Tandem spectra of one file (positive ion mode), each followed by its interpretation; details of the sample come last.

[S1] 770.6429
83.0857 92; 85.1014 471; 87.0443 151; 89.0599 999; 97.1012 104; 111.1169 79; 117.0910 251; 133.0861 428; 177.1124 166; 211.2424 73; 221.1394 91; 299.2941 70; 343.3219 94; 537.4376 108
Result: Low-mass fragments fit 133.0861 C6H13O3+, 117.0910 C6H13O2+, 111.1169 C8H15+, 97.1012 C7H13+, 89.0599 C4H9O2+, 87.0443 C4H7O2+, 85.1014 C6H13+, 83.0857 C6H11+. No confident formula. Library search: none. RT 388 s.

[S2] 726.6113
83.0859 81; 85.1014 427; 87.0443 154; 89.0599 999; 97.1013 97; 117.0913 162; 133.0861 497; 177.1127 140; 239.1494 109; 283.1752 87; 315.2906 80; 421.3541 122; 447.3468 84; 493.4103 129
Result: Low-mass fragments fit 133.0861 C6H13O3+, 117.0913 C6H13O2+, 97.1013 C7H13+, 89.0599 C4H9O2+, 87.0443 C4H7O2+, 85.1014 C6H13+, 83.0859 C6H11+. No confident formula. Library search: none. RT 388 s.

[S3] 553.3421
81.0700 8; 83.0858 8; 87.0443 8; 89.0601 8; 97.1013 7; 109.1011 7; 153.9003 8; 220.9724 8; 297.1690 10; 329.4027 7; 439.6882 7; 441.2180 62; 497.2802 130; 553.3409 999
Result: Ion C32H51NaO4P+, likely [M+Na]+ of C32H51O4P; structure open. Another ion of the same compound would help confirm this. RT 384 s.
Assigned peaks: m/z 81.0700 C6H9+; m/z 83.0858 C6H11+; m/z 97.1013 C7H13+; m/z 109.1011 C8H13+; m/z 441.2180 C24H35NaO4P+; m/z 497.2802 C28H43NaO4P+ (loss of C4H8); m/z 553.3409 C32H51NaO4P+ precursor

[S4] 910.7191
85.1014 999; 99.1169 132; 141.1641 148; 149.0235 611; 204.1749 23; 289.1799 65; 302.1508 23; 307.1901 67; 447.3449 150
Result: Low-mass fragments fit 141.1641 C10H21+, 99.1169 C7H15+, 85.1014 C6H13+. No confident formula. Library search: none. RT 386 s.

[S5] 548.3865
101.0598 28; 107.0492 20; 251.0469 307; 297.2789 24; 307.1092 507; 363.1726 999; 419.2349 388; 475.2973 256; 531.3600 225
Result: Ion C32H55NO4P+, likely [M+NH4]+ of C32H51O4P; structure open. RT 385 s.
Structure candidates for C32H51O4P [M+NH4]+, most likely first: CCCCOP(=O)(Oc1ccc(C(C)(C)C)cc1C(C)(C)C)Oc1ccc(C(C)(C)C)cc1C(C)(C)C (in silico): 13%; something else: 87%
Assigned peaks: m/z 251.0469 C12H12O4P+; m/z 307.1092 C16H20O4P+; m/z 363.1726 C20H28O4P+; m/z 419.2349 C24H36O4P+; m/z 475.2973 C28H44O4P+ (loss of C4H11N); m/z 531.3600 C32H52O4P+ (loss of NH3)

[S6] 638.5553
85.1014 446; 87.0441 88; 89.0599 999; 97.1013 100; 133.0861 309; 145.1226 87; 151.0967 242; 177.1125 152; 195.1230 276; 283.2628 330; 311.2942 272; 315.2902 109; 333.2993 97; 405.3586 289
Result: Tentative composition C35H76NO8+. This scan alone may not settle the call. RT 393 s.
Structure candidates for C35H72O8 [M+NH4]+, most likely first: CCCCCCCCCCCCCCOCC(C)OCC(C)OCC(C)OCC(C)OCC(C)OCC(C)OCC(C)O (in silico): 10%; something else: 90%
Assigned peaks: m/z 85.1014 C6H13+; m/z 87.0441 C4H7O2+; m/z 97.1013 C7H13+; m/z 145.1226 C8H17O2+; m/z 151.0967 C6H15O4+; m/z 195.1230 C8H19O5+; m/z 283.2628 C18H35O2+; m/z 311.2942 C20H39O2+; m/z 315.2902 C19H39O3+; m/z 333.2993 C19H41O4+; m/z 405.3586 C23H49O5+

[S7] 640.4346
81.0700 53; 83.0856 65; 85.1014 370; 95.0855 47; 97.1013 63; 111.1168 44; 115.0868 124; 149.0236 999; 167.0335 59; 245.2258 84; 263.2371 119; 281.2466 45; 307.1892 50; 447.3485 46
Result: Low-mass fragments fit 115.0868 C5H11N2O+, 97.1013 C7H13+, 85.1014 C6H13+, 83.0856 C6H11+, 81.0700 C6H9+. No confident formula. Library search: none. RT 388 s.

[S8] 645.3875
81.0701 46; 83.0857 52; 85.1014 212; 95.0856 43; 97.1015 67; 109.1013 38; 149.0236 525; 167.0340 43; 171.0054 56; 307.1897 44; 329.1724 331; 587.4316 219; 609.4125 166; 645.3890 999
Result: Neutral losses: HCl to 609.4125. Low-mass fragments fit 109.1013 C8H13+, 97.1015 C7H13+, 95.0856 C7H11+, 85.1014 C6H13+, 83.0857 C6H11+, 81.0701 C6H9+. No confident formula. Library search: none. RT 387 s.

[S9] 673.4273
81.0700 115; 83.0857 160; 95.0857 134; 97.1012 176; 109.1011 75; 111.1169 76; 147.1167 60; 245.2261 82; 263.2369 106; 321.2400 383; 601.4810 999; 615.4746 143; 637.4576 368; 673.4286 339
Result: Low-mass fragments fit 147.1167 C11H15+, 111.1169 C8H15+, 109.1011 C8H13+, 97.1012 C7H13+, 95.0857 C7H11+, 83.0857 C6H11+, 81.0700 C6H9+. No confident formula. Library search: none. RT 396 s.

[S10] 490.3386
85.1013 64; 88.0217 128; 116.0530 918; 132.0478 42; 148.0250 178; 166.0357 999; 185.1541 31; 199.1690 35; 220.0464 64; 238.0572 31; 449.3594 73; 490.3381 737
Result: Low-mass fragments fit 85.1013 C6H13+. Tentative formulas, best first: C26H52NO3S2+, score 0.19. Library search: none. RT 396 s.

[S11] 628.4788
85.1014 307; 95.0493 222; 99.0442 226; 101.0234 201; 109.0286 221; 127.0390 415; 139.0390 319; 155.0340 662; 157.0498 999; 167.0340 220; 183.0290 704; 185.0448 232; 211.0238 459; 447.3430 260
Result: Low-mass fragments fit 157.0498 C7H9O4+, 139.0390 C7H7O3+, 127.0390 C6H7O3+, 109.0286 C6H5O2+, 101.0234 C4H5O3+, 99.0442 C5H7O2+, 95.0493 C6H7O+, 85.1014 C6H13+. No confident formula. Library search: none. RT 396 s.

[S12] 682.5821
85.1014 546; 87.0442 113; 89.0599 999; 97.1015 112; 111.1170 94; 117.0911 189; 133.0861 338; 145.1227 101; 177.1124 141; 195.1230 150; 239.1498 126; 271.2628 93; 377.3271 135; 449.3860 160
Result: Tentatively CCCCCCCCCCCCCCCCOCCOCCOCCOCCOCCOCCOCCOCCOCCCCC or a related isomer (C37H76O9, [M+NH4]+). RT 390 s.
Assigned peaks: m/z 85.1014 C6H13+; m/z 87.0442 C4H7O2+; m/z 97.1015 C7H13+; m/z 111.1170 C8H15+; m/z 117.0911 C6H13O2+; m/z 145.1227 C8H17O2+; m/z 195.1230 C8H19O5+; m/z 239.1498 C10H23O6+; m/z 271.2628 C17H35O2+; m/z 377.3271 C21H45O5+; m/z 449.3860 C25H53O6+

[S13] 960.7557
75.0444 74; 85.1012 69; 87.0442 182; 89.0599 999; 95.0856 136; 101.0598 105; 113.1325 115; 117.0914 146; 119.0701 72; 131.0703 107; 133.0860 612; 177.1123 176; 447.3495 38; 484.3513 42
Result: Low-mass fragments fit 133.0860 C6H13O3+, 131.0703 C6H11O3+, 119.0701 C5H11O3+, 117.0914 C6H13O2+, 113.1325 C8H17+, 101.0598 C5H9O2+, 95.0856 C7H11+, 89.0599 C4H9O2+, 87.0442 C4H7O2+, 85.1012 C6H13+, 75.0444 C3H7O2+. No confident formula. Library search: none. RT 395 s.

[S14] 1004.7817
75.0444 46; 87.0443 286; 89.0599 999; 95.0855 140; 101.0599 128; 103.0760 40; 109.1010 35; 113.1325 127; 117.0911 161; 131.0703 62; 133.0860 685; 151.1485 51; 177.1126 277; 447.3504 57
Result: Low-mass fragments fit 151.1485 C11H19+, 133.0860 C6H13O3+, 131.0703 C6H11O3+, 117.0911 C6H13O2+, 113.1325 C8H17+, 101.0599 C5H9O2+, 95.0855 C7H11+, 89.0599 C4H9O2+, 87.0443 C4H7O2+. No confident formula. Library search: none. RT 393 s.

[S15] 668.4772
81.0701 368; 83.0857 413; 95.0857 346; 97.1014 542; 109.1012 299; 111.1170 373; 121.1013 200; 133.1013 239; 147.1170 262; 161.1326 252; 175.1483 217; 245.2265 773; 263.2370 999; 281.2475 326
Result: Low-mass fragments fit 161.1326 C12H17+, 147.1170 C11H15+, 133.1013 C10H13+, 121.1013 C9H13+, 111.1170 C8H15+, 109.1012 C8H13+, 97.1014 C7H13+, 95.0857 C7H11+, 83.0857 C6H11+, 81.0701 C6H9+. No confident formula. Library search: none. RT 394 s.

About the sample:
Species: Amycolatopsis
Acquired on: Q-Exactive
Preparation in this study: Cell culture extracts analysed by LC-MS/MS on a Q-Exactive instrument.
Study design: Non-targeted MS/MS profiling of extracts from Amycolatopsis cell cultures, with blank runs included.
Material: cell culture extract
Method: Q-Exactive LC-MS/MS
Title: Amycolatopsis Extracts
MassIVE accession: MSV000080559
